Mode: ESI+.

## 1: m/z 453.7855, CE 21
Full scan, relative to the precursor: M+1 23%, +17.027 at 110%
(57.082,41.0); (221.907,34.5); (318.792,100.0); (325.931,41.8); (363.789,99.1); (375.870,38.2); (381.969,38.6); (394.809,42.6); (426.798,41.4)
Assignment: Reads as inorganic or metal-containing ion. Elutes at 0.6 min.

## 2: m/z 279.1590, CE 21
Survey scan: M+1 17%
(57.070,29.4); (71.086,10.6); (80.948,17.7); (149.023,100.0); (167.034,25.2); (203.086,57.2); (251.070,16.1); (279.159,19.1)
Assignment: Tentatively MEHP, CCCCC(CC)COC(=O)c1ccccc1C(=O)O (C16H22O4, [M+H]+). Class: Benzene and substituted derivatives. Elutes at 0.7 min.
Possible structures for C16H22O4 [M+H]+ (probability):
  MEHP, CCCCC(CC)COC(=O)c1ccccc1C(=O)O (0.63)
  Octyl hydrogen phthalate, CCCCCCCCOC(=O)c1ccccc1C(=O)O (0.04)
  other (0.33)
Peak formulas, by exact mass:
  279.159 C16H23O4+ (precursor)
  167.034 C8H7O4+
  149.023 C8H5O3+
  71.086 C5H11+
  57.070 C4H9+

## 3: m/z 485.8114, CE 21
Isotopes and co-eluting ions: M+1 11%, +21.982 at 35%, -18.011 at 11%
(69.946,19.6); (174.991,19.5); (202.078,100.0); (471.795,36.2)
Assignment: Reads as inorganic or metal-containing ion. This scan alone may not settle the call. Elutes at 0.8 min.

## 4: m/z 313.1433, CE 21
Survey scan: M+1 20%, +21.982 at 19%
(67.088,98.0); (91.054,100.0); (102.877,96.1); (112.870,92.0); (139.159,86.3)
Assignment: Composition C19H21O4+; not identified further. Some main peaks are unassigned, so the spectrum may be mixed. Elutes at 0.7 min.

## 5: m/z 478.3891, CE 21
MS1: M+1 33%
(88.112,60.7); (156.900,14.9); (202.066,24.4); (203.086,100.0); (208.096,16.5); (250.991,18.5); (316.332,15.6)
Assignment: Ion formula probably C29H52NO4+. Elutes at 0.6 min.

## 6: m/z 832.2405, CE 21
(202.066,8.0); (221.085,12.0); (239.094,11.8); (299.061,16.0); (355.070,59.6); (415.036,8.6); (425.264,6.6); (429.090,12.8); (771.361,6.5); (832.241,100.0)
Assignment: Reads as siloxane background ion. Elutes at 0.6 min.

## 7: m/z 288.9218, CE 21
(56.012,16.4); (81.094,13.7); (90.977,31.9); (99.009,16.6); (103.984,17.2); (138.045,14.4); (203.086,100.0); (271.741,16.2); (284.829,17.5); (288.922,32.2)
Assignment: Reads as inorganic or metal-containing ion. This scan alone may not settle the call. Elutes at 0.7 min.

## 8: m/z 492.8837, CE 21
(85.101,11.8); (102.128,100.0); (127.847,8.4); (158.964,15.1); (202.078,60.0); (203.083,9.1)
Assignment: Formula: undetermined. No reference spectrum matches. The spectrum may be mixed. Elutes at 0.7 min.

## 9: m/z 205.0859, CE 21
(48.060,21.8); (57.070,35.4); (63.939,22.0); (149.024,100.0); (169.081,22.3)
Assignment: Composition C12H13O3+; not identified further. Elutes at 0.7 min.
Possible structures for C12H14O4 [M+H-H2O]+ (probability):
  Diethyl phthalate, CCOC(=O)c1ccccc1C(=O)OCC (0.30)
  Monobutyl phthalate, CCCCOC(=O)c1ccccc1C(=O)O (0.06)
  other (0.64)
Peak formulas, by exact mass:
  149.024 C8H5O3+ (loss of C4H8)
  57.070 C4H9+

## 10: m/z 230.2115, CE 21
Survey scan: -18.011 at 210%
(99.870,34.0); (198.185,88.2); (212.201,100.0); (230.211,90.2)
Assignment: Likely formula C13H27NO2 ([M+H]+, ion C13H28NO2+). Elutes at 0.7 min.
Peak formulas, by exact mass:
  230.211 C13H28NO2+ (precursor)
  212.201 C13H26NO+ (loss of H2O)
  198.185 C12H24NO+ (loss of CH4O)

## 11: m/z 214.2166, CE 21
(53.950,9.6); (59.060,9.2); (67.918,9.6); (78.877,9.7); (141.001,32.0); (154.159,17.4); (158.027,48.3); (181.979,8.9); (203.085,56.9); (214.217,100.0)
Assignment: Ion formula probably C13H28NO+. This spectrum alone may not be enough to confirm it. The spectrum may be mixed. Elutes at 0.6 min.

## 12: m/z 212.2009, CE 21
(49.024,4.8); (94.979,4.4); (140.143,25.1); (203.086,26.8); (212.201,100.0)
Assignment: Ion formula probably C13H26NO+. This scan alone may not settle the call. Elutes at 0.7 min.

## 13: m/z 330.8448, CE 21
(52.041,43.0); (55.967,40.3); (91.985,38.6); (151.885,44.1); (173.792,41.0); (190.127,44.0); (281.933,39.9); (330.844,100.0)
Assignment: Reads as inorganic or metal-containing ion. Elutes at 0.7 min.

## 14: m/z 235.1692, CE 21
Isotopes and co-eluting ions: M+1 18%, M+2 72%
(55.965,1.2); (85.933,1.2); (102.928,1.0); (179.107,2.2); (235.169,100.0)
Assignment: Ion formula probably C15H23O2+. Elutes at 0.6 min.

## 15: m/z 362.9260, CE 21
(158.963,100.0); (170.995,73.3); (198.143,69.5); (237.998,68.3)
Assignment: Likely salt cluster ion: C5H5O10Na6+. This scan alone may not settle the call. Elutes at 0.7 min.

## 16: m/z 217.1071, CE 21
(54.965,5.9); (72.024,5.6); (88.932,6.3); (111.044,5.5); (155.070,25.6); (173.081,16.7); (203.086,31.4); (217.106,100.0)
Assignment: Ion formula probably C10H17O5+. This spectrum alone may not be enough to confirm it. Elutes at 0.7 min.

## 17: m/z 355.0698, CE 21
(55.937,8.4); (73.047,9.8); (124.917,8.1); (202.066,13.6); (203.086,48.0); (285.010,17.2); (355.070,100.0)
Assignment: Reads as siloxane background ion. Elutes at 0.7 min.

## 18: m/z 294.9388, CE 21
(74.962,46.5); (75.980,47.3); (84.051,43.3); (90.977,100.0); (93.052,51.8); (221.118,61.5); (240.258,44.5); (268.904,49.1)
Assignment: Likely salt cluster ion: C4O4F6Na3+. This scan alone may not settle the call. The spectrum may be mixed. Elutes at 0.7 min.

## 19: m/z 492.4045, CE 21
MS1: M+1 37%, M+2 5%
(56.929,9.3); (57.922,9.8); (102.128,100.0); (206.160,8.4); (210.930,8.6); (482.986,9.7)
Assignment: Tentatively CCCCCCNC(=O)CCC(C)C1CCC2C3C(O)CC4CC(O)CCC4(C)C3CC(O)C12C or a related isomer (C30H53NO4, [M+H]+). This scan alone may not settle the call. Elutes at 0.6 min.
Possible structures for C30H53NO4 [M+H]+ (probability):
  CCCCCCNC(=O)CCC(C)C1CCC2C3C(O)CC4CC(O)CCC4(C)C3CC(O)C12C (0.36)
  CCCCCCNC(=O)CCC(C)C1CCC2C3C(O)C(O)C4CC(O)CCC4(C)C3CCC12C (in silico) (0.05)
  other (0.59)
Peak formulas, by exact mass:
  102.128 C6H16N+

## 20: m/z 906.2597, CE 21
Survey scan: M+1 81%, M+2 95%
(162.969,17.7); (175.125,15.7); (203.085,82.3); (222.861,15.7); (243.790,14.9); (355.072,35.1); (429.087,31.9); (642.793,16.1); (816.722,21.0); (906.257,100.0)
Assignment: Reads as siloxane background ion. This scan alone may not settle the call. Elutes at 0.7 min.

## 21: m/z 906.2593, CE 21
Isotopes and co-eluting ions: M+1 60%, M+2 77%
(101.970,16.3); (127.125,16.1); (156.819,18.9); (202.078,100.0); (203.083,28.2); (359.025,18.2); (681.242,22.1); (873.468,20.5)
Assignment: Reads as siloxane background ion. This scan alone may not settle the call. Elutes at 0.7 min.

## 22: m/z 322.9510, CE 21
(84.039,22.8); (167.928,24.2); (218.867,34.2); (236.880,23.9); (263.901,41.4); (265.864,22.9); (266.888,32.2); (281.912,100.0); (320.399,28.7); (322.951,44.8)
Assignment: Reads as inorganic or metal-containing ion. Elutes at 0.7 min.

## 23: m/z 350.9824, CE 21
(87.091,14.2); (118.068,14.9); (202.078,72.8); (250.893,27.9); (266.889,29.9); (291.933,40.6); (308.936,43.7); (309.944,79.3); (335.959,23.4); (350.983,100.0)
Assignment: Reads as inorganic or metal-containing ion. Elutes at 0.7 min.

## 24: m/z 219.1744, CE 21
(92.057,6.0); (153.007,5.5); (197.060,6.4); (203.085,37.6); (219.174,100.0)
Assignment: Composition C15H23O+; not identified further. This scan alone may not settle the call. Elutes at 0.7 min.

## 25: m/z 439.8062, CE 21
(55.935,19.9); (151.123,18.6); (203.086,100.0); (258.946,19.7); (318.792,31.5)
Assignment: Reads as inorganic or metal-containing ion. This scan alone may not settle the call. Elutes at 0.6 min.

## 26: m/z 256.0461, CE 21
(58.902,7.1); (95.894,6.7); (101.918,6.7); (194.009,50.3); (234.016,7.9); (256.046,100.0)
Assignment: Formula: undetermined. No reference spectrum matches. The spectrum may be mixed. Elutes at 0.7 min.

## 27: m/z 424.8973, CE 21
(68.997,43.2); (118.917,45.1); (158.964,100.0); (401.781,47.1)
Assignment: Reads as inorganic or metal-containing ion. Elutes at 0.7 min.

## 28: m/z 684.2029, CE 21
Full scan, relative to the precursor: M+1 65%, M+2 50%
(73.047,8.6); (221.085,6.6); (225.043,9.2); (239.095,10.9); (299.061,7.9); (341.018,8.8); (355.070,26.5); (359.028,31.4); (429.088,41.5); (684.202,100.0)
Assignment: Reads as siloxane background ion. Elutes at 0.7 min.

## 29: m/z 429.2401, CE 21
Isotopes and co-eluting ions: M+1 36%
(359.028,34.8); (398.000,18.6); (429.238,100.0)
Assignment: Reads as siloxane background ion. This scan alone may not settle the call. Elutes at 0.6 min.

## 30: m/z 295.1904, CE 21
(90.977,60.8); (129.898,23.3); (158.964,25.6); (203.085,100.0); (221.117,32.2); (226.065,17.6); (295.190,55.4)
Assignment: Ion formula probably C17H27O4+. This ion alone may not settle the call. Some main peaks are unassigned, so the spectrum may be mixed. The spectrum may be mixed. Elutes at 0.7 min.

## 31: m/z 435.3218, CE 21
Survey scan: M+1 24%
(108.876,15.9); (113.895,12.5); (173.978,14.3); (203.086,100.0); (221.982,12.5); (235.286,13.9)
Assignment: Formula candidates: C25H43N2O4+ (score 0.28, explains 35%). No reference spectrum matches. Elutes at 0.7 min.

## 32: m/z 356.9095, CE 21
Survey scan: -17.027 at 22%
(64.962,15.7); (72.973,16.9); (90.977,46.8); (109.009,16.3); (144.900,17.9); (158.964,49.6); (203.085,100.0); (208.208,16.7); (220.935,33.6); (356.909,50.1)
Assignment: Reads as inorganic or metal-containing ion. Elutes at 0.7 min.

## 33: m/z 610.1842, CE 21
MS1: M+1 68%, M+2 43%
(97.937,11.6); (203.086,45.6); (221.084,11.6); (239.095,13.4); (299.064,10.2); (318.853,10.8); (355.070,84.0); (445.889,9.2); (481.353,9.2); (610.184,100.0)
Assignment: Reads as siloxane background ion. This scan alone may not settle the call. Elutes at 0.6 min.

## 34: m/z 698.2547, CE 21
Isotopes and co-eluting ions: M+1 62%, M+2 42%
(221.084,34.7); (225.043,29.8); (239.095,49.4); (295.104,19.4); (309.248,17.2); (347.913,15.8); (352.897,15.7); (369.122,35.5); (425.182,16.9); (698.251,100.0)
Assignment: Reads as siloxane background ion. This scan alone may not settle the call. Elutes at 0.6 min.

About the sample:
Species: Homo sapiens; human cytomegalovirus
Acquired on: Thermo Orbitrap Exploris 240
Time: 72 hours post infection
Dose: 100 ug/mL
Method: positive mode, reversed phase C18
Strain: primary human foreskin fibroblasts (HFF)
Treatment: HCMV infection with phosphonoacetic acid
Material: cultured primary fibroblast cells
Project: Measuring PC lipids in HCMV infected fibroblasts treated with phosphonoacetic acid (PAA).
